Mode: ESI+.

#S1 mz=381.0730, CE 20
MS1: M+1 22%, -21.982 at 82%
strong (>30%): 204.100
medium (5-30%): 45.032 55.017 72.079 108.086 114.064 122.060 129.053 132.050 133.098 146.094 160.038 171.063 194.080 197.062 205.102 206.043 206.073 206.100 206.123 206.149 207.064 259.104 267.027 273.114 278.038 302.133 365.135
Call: By mass alone: 114.064 C4H8N3O+, 72.079 C4H10N+, 55.017 C3H3O+, 45.032 C2H5O+. No formula scored well. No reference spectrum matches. It comes off at 5.7 min.

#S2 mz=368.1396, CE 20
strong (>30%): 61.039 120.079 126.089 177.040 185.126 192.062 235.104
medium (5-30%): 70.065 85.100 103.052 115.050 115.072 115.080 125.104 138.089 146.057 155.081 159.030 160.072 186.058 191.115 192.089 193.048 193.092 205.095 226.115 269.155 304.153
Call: By mass alone: 85.100 C6H13+, 70.065 C4H8N+. No formula scored well. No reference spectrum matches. The spectrum may be mixed. It comes off at 5.7 min.

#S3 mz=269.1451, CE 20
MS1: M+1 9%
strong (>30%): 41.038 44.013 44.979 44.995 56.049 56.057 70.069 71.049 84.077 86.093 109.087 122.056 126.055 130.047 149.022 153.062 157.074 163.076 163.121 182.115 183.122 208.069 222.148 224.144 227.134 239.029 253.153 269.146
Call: Precursor loses C2H2O to 227.134. By mass alone: 56.049 C3H6N+, 41.038 C3H5+. No formula scored well. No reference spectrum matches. It comes off at 5.8 min.

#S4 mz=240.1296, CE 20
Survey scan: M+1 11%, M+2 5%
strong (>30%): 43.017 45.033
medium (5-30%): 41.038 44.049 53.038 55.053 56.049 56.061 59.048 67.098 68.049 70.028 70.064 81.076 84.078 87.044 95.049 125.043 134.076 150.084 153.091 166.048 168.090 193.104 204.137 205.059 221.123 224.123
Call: By mass alone: 87.044 C4H7O2+, 70.064 C4H8N+, 70.028 C3H4NO+, 59.048 C3H7O+, 56.049 C3H6N+, 55.053 C4H7+, 45.033 C2H5O+, 44.049 C2H6N+, 43.017 C2H3O+, 41.038 C3H5+. No formula scored well. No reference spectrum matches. It comes off at 5.9 min.

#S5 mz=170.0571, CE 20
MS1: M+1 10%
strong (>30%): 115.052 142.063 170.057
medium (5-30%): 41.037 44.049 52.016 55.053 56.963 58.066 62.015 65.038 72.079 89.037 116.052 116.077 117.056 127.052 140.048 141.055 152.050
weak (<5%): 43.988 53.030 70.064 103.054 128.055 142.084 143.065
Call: Likely formula C11H7NO ([M+H]+, ion C11H8NO+). This scan alone may not settle the call. It comes off at 5.9 min.
Peaks:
  m/z 152.050 C11H6N+
  m/z 142.063 C10H8N+
  m/z 140.048 C10H6N+
  m/z 127.052 C10H7+
  m/z 115.052 C9H7+
  m/z 103.054 C8H7+
  m/z 89.037 C7H5+
  m/z 65.038 C5H5+
  m/z 52.016 C3H2N+

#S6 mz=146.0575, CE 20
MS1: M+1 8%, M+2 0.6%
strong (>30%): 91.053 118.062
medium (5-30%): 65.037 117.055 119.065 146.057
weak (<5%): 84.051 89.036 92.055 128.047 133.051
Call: Ion formula C9H8NO+; adduct and structure open. This scan alone may not settle the call. It comes off at 6.0 min.

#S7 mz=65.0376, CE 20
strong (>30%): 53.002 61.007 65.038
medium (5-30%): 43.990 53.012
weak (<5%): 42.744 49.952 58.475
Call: Ion formula C5H5+; adduct and structure open. Possibly formed in the source. Much of the strong signal is not assigned to this ion. It comes off at 6.0 min.

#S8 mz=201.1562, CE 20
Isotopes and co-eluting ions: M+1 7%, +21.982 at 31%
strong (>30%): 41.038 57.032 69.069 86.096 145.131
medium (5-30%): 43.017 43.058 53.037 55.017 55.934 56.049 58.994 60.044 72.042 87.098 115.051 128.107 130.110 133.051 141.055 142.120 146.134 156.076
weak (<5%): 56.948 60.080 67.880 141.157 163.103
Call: Likely formula C10H20N2O2 ([M+H]+, ion C10H21N2O2+). Class: Carboxylic acids and derivatives. This scan alone may not settle the call. It comes off at 6.3 min.
Peaks:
  m/z 145.131 C7H17N2O+
  m/z 142.120 C8H16NO+
  m/z 128.107 C7H14NO+
  m/z 115.051 C4H7N2O2+
  m/z 86.096 C5H12N+
  m/z 72.042 C3H6NO+
  m/z 69.069 C5H9+
  m/z 60.044 C2H6NO+
  m/z 57.032 C3H5O+
  m/z 56.049 C3H6N+
  m/z 55.017 C3H3O+
  m/z 53.037 C4H5+
  m/z 43.017 C2H3O+
  m/z 41.038 C3H5+
Chance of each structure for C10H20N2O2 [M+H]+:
  CCC(=O)NCCCCCNC(C)=O (in silico) (0.19)
  other (0.81)

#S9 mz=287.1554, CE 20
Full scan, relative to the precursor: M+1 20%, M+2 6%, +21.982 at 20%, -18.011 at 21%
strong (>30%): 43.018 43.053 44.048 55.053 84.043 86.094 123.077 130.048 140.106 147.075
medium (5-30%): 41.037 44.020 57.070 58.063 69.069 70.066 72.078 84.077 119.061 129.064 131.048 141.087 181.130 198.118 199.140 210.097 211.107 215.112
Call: Precursor loses C8H13NO5 to 84.077. By mass alone: 86.094 C5H12N+, 70.066 C4H8N+, 69.069 C5H9+, 58.063 C3H8N+, 57.070 C4H9+, 55.053 C4H7+, 44.048 C2H6N+, 43.053 C3H7+, 43.018 C2H3O+, 41.037 C3H5+. Possible markers: 86.094 (leucine or isoleucine immonium), 70.066 (proline immonium). No formula scored well. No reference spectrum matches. It comes off at 6.3 min.

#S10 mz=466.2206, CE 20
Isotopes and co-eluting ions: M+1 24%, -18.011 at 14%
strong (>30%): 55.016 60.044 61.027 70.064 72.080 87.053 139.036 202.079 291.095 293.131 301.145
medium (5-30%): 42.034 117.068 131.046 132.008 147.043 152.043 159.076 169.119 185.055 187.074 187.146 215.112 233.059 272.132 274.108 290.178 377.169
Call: By mass alone: 87.053 C3H7N2O+, 72.080 C4H10N+, 70.064 C4H8N+, 61.027 C2H5O2+, 60.044 C2H6NO+, 55.016 C3H3O+, 42.034 C2H4N+. Possible markers: 70.064 (proline immonium). No formula scored well. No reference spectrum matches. It comes off at 6.7 min.

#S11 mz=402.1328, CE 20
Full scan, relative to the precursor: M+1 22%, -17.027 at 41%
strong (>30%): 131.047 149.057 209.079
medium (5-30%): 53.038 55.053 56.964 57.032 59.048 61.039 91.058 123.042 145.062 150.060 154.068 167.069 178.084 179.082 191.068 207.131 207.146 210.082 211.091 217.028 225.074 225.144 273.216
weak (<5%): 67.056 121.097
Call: Best ion formula, uncertain: C17H24NO10+. This scan alone may not settle the call. It comes off at 6.7 min.
Peaks:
  m/z 225.074 C11H13O5+
  m/z 209.079 C11H13O4+
  m/z 191.068 C11H11O3+
  m/z 178.084 C10H12NO2+
  m/z 167.069 C9H11O3+
  m/z 149.057 C9H9O2+
  m/z 131.047 C9H7O+
  m/z 123.042 C7H7O2+
  m/z 59.048 C3H7O+
  m/z 57.032 C3H5O+
  m/z 55.053 C4H7+
  m/z 53.038 C4H5+

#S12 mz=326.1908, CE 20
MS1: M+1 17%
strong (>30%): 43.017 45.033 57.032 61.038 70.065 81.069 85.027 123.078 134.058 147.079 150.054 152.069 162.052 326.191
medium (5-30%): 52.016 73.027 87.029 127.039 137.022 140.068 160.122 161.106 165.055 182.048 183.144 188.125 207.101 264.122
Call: By mass alone: 73.027 C3H5O2+, 70.065 C4H8N+, 57.032 C3H5O+, 52.016 C3H2N+, 45.033 C2H5O+, 43.017 C2H3O+. Possible markers: 70.065 (proline immonium). No formula scored well. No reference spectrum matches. It comes off at 6.8 min.

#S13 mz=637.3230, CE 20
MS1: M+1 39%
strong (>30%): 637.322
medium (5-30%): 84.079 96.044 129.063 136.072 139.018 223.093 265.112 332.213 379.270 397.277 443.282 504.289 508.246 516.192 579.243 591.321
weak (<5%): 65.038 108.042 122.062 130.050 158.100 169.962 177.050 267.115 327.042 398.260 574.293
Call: Precursor loses CH2O2 to 591.321. By mass alone: 84.079 C5H10N+. Possible markers: 84.079 (lysine or pipecolate immonium). No formula scored well. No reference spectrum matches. It comes off at 6.9 min.

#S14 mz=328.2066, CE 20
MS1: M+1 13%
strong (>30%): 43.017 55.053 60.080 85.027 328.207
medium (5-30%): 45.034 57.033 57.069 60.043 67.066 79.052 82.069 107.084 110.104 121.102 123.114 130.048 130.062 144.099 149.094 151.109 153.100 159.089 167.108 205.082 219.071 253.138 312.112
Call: Best ion formula, uncertain: C17H30NO5+. This scan alone may not settle the call. It comes off at 6.9 min.
Peaks:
  m/z 328.207 C17H30NO5+ precursor
  m/z 167.108 C10H15O2+
  m/z 149.094 C10H13O+
  m/z 130.048 C5H8NO3+
  m/z 121.102 C9H13+
  m/z 107.084 C8H11+
  m/z 85.027 C4H5O2+
  m/z 79.052 C6H7+
  m/z 60.080 C3H10N+
  m/z 60.043 C2H6NO+
  m/z 57.069 C4H9+
  m/z 57.033 C3H5O+
  m/z 55.053 C4H7+
  m/z 45.034 C2H5O+
  m/z 43.017 C2H3O+

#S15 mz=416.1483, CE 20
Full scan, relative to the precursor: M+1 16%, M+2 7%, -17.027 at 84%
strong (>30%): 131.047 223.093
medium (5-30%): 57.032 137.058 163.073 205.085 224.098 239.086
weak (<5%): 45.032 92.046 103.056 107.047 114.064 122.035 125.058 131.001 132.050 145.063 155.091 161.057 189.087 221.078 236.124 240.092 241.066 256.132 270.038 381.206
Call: Likely formula C18H22O10 ([M+NH4]+, ion C18H26NO10+). This scan alone may not settle the call. It comes off at 7.1 min.
Peaks:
  m/z 223.093 C12H15O4+
  m/z 205.085 C12H13O3+
  m/z 163.073 C10H11O2+
  m/z 137.058 C8H9O2+
  m/z 131.047 C9H7O+
  m/z 57.032 C3H5O+
  m/z 45.032 C2H5O+
Chance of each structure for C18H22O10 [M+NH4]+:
  COc1cc(CC2CCC(=O)O2)ccc1OC1OC(C(=O)O)C(O)C(O)C1O (0.20)
  COc1ccc(CC2CCC(=O)O2)cc1OC1OC(C(=O)O)C(O)C(O)C1O (0.06)
  other (0.74)

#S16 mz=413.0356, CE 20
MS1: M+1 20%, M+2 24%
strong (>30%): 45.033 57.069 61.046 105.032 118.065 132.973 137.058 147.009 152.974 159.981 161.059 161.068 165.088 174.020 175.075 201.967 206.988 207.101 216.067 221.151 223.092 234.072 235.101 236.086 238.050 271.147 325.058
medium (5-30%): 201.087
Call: By mass alone: 57.069 C4H9+, 45.033 C2H5O+. No formula scored well. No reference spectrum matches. It comes off at 7.1 min.

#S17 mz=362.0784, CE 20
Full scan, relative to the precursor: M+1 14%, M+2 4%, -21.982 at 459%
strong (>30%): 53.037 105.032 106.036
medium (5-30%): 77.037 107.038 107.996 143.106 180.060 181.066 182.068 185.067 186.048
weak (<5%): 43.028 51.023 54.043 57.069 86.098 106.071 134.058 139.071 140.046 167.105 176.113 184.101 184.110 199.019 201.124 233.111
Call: Best ion formula, uncertain: C15H17NNaO8+. Another ion of the same compound would help confirm this. It comes off at 7.1 min.
Peaks:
  m/z 199.019 C6H8NaO6+
  m/z 180.060 C7H11NNaO3+
  m/z 139.071 C6H12NaO2+
  m/z 86.098 C5H12N+
  m/z 51.023 C4H3+

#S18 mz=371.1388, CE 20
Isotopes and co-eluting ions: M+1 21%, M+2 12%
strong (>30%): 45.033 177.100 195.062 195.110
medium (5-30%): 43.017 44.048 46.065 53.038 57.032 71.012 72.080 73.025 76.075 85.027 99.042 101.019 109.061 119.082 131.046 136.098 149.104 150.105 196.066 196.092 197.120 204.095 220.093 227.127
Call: Precursor loses C6H8O6 to 195.110. By mass alone: 76.075 C3H10NO+, 72.080 C4H10N+, 71.012 C3H3O2+, 57.032 C3H5O+, 46.065 C2H8N+, 45.033 C2H5O+, 44.048 C2H6N+, 43.017 C2H3O+. Ranked ion formulas (unconfirmed): C14H24N2NaO8+, score 0.11. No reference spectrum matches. It comes off at 7.1 min.

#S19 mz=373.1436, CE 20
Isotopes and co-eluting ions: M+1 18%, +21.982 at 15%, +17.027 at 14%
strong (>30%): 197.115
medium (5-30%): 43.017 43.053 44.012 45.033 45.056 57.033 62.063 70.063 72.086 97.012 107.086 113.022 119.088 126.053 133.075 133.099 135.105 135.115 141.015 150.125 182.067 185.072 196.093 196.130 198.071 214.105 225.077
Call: Precursor loses C6H8O6 to 197.115. By mass alone: 107.086 C8H11+, 70.063 C4H8N+, 57.033 C3H5O+, 45.033 C2H5O+, 43.053 C3H7+, 43.017 C2H3O+. Ranked ion formulas (unconfirmed): C12H25N2O11+, score 0.24. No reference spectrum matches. It comes off at 7.2 min.

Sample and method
Organism: Homo sapiens
Acquired on: Bruker TIMS tof MS
Study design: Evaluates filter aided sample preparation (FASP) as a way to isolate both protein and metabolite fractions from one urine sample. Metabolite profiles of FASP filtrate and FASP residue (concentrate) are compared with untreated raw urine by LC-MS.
This injection: material: urine; extract: untreated raw urine; chromatography: Reversed phase; Bruker Intensity Solo 1.8 C18-2 (2.1 × 100 mm 1.8 μm 90 Å); factor: Metabolite peak Area; sample source: Urine
Data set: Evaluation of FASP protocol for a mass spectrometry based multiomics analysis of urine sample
